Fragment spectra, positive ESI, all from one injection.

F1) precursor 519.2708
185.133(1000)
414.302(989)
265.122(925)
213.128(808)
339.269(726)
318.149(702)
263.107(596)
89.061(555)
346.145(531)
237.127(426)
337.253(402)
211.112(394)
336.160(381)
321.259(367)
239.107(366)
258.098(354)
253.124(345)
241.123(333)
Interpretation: Low-mass fragments fit 89.061 C4H9O2+. RT 11.3 min.

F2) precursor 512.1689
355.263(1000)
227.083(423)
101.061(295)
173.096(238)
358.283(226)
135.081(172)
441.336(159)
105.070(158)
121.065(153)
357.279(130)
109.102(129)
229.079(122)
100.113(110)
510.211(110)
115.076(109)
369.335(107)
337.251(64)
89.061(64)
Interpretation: Ion formula probably C25H31KNO8+. This ion alone may not settle the call. RT 11.3 min.
Peak assignments: 227.083: C13H16KO+; 173.096: C12H13O+; 135.081: C9H11O+; 121.065: C8H9O+; 115.076: C6H11O2+; 109.102: C8H13+; 105.070: C8H9+; 101.061: C5H9O2+; 100.113: C6H14N+; 89.061: C4H9O2+

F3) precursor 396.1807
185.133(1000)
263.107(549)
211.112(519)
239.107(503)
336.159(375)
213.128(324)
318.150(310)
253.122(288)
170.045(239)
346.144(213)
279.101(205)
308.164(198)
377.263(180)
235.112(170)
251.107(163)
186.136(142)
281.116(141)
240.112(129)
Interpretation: C23H26NO5+; most likely C23H25NO5 as [M+H]+. No structure assigned. RT 11.3 min.
Peak assignments: 346.144: C22H20NO3+ (loss of CH6O2); 336.159: C21H22NO3+ (loss of C2H4O2); 318.150: C21H20NO2+ (loss of C2H6O3); 308.164: C20H22NO2+ (loss of C3H4O3); 279.101: C18H15O3+ (loss of C5H11NO2); 263.107: C18H15O2+ (loss of C5H11NO3); 253.122: C17H17O2+ (loss of C6H9NO3); 251.107: C17H15O2+ (loss of C6H11NO3); 239.107: C16H15O2+ (loss of C7H11NO3); 235.112: C17H15O+ (loss of C6H11NO4); 213.128: C15H17O+ (loss of C8H9NO4); 211.112: C15H15O+ (loss of C8H11NO4); 185.133: C14H17+; 170.045: C7H8NO4+

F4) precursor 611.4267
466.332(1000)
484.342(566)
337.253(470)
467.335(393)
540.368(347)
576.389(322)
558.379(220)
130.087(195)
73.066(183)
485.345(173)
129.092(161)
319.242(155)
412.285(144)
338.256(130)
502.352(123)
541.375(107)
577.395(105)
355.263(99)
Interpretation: Low-mass fragments fit 130.087 C6H12NO2+, 129.092 C7H13O2+, 73.066 C4H9O+. RT 11.4 min.

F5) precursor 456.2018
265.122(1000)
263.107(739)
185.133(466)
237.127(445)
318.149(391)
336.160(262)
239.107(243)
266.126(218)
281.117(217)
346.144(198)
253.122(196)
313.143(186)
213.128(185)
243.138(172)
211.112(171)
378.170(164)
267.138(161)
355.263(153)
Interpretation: C25H30NO7+; most likely C25H29NO7 as [M+H]+. No structure assigned. RT 11.4 min.
Peak assignments: 378.170: C23H24NO4+ (loss of C2H6O3); 346.144: C22H20NO3+ (loss of C3H10O4); 336.160: C21H22NO3+ (loss of C4H8O4); 318.149: C21H20NO2+ (loss of C4H10O5); 313.143: C19H21O4+ (loss of C6H9NO3); 281.117: C18H17O3+ (loss of C7H13NO4); 267.138: C18H19O2+ (loss of C7H11NO5); 265.122: C18H17O2+ (loss of C7H13NO5); 263.107: C18H15O2+ (loss of C7H15NO5); 253.122: C17H17O2+; 243.138: C16H19O2+; 239.107: C16H15O2+; 237.127: C17H17O+; 213.128: C15H17O+; 211.112: C15H15O+; 185.133: C14H17+

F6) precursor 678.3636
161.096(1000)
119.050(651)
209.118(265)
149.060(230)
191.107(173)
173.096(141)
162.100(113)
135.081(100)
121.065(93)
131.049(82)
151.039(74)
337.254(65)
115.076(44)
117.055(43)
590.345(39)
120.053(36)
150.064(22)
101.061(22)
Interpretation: Ion formula probably C40H48N5O5+. RT 11.4 min.
Peak assignments: 337.254: C24H33O+; 209.118: C12H17O3+; 191.107: C12H15O2+; 173.096: C12H13O+; 161.096: C11H13O+; 151.039: C8H7O3+; 149.060: C9H9O2+; 135.081: C9H11O+; 131.049: C9H7O+; 121.065: C8H9O+; 119.050: C8H7O+; 117.055: C5H9O3+; 115.076: C6H11O2+

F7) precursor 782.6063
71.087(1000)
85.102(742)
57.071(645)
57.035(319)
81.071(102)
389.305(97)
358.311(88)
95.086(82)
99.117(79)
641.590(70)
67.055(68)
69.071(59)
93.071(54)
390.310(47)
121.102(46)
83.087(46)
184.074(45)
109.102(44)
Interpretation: Ion formula probably C45H85NO7P+. Likely class: Glycerophospholipids. RT 11.4 min.
Peak assignments: 641.590: C43H77O3+ (loss of C2H8NO4P); 389.305: C25H41O3+; 358.311: C24H40NO+; 184.074: C5H15NO4P+; 121.102: C9H13+; 109.102: C8H13+; 99.117: C7H15+; 95.086: C7H11+; 93.071: C7H9+; 85.102: C6H13+; 83.087: C6H11+; 81.071: C6H9+; 71.087: C5H11+; 69.071: C5H9+; 67.055: C5H7+; 57.071: C4H9+; 57.035: C3H5O+

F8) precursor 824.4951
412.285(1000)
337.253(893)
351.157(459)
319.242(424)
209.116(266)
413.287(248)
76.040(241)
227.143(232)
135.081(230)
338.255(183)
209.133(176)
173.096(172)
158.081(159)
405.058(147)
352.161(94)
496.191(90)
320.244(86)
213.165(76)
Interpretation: Low-mass fragments fit 135.081 C9H11O+, 76.040 C2H6NO2+. RT 11.4 min.

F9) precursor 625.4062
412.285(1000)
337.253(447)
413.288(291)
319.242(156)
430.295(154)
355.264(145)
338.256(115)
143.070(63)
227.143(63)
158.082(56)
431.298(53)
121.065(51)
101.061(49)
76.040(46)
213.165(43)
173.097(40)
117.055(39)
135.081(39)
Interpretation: C33H57N2O9+; most likely C33H53NO9 as [M+NH4]+. No structure assigned. RT 11.5 min.
Peak assignments: 430.295: C26H40NO4+ (loss of C7H17NO5); 412.285: C23H40O6+•; 355.264: C24H35O2+; 337.253: C24H33O+; 319.242: C24H31+; 227.143: C16H19O+; 213.165: C16H21+; 158.082: C7H12NO3+; 143.070: C7H11O3+; 121.065: C8H9O+; 101.061: C5H9O2+; 76.040: C2H6NO2+
Candidates for C33H53NO9 [M+NH4]+, with the chance of each: CC(CCC(=O)NCC(=O)O)C1CCC2C3C(O)CC4CC(OC(=O)CCCCCC(=O)O)CCC4(C)C3CC(O)C12C (in silico): 21%; other: 79%

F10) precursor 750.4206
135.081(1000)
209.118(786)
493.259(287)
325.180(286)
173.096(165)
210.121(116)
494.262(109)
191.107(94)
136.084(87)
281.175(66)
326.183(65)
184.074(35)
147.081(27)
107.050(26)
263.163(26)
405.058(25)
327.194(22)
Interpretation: [M+NH4]+ of C43H56O10; a weak lead is CC(C)(c1ccc(OCC(O)CO)cc1)c1ccc(OCC(O)CCCC(O)COc2ccc(C(C)(C)c3ccc(OCC(O)CO)cc3)cc2)cc1 or something close to it. Likely class: Benzene and substituted derivatives. RT 11.5 min.
Peak assignments: 493.259: C30H37O6+; 325.180: C21H25O3+; 281.175: C16H25O4+; 209.118: C12H17O3+; 191.107: C12H15O2+; 173.096: C12H13O+; 135.081: C9H11O+

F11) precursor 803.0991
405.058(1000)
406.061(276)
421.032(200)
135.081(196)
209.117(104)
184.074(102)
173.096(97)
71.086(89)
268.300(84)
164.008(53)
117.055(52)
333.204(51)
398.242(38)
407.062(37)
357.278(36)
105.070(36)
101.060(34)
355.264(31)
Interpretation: Low-mass fragments fit 135.081 C9H11O+, 117.055 C5H9O3+, 71.086 C5H11+. RT 11.6 min.

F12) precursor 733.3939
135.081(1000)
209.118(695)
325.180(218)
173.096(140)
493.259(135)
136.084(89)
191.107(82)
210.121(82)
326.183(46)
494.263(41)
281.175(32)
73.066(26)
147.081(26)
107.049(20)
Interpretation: [M+H]+ of C43H56O10; a weak lead is CC(C)(c1ccc(OCC(O)CO)cc1)c1ccc(OCC(O)CCCC(O)COc2ccc(C(C)(C)c3ccc(OCC(O)CO)cc3)cc2)cc1 or something close to it. Likely class: Benzene and substituted derivatives. RT 11.7 min.
Peak assignments: 493.259: C30H37O6+; 325.180: C21H25O3+; 209.118: C12H17O3+; 191.107: C12H15O2+; 173.096: C12H13O+; 135.081: C9H11O+

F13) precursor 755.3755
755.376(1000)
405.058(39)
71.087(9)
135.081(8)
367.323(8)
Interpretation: [M+Na]+ of C43H56O10; a weak lead is CC(C)(c1ccc(OCC(O)CO)cc1)c1ccc(OCC(O)CCCC(O)COc2ccc(C(C)(C)c3ccc(OCC(O)CO)cc3)cc2)cc1 or something close to it. Likely class: Benzene and substituted derivatives. This ion alone may not settle the call. RT 11.7 min.
Peak assignments: 755.376: C43H56NaO10+ (precursor); 367.323: C23H43O3+; 135.081: C9H11O+; 71.087: C5H11+

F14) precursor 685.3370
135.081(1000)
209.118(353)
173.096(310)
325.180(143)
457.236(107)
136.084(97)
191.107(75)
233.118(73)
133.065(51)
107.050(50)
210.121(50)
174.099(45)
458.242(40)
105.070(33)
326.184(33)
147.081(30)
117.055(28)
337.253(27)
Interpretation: Low-mass fragments fit 135.081 C9H11O+, 107.050 C7H7O+. RT 11.7 min.

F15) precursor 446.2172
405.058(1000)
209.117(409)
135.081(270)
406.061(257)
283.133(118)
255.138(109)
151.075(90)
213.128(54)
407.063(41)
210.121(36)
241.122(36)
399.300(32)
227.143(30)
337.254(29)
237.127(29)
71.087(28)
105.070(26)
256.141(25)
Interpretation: Ion formula probably C24H32NO7+. Some main peaks are unassigned, so the spectrum may be mixed. RT 11.7 min.

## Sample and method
Sample origin: Fusarium fujikuroi
Acquired on: Q Exactive
Study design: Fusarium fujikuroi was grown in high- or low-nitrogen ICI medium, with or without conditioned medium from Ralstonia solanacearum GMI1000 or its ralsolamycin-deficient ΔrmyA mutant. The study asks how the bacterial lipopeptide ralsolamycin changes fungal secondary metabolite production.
Material: culture extract
Medium: low-nitrogen ICI medium (6 mM NH4NO3)
Treatment: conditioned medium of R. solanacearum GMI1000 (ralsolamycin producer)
Dataset: Fusarium
Tags: Co-Culture 10% ICI 100% ICI
